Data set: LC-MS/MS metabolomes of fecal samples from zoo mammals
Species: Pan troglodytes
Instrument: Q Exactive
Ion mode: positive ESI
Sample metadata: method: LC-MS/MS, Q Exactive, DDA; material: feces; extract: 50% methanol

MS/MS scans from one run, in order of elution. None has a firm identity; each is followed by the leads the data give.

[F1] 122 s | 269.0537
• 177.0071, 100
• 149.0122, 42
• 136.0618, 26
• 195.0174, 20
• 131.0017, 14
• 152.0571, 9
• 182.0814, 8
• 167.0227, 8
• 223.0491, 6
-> Reads as metal adduct ion. This scan alone may not settle the call.

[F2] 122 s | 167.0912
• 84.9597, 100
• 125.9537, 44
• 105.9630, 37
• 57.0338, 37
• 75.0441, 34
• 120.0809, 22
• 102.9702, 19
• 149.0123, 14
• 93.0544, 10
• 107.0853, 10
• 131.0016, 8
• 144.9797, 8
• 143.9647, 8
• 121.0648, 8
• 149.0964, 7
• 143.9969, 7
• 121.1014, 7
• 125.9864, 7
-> Fragments with one fitting formula: 93.0544 C3H9O3+, 75.0441 C3H7O2+.

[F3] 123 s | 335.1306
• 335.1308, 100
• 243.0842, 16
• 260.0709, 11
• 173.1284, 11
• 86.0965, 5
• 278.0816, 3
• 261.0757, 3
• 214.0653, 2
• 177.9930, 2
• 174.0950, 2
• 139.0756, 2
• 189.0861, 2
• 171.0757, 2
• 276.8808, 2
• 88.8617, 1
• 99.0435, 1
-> Fragments with one fitting formula: 173.1284 C8H17N2O2+, 139.0756 C8H11O2+, 86.0965 C5H12N+.
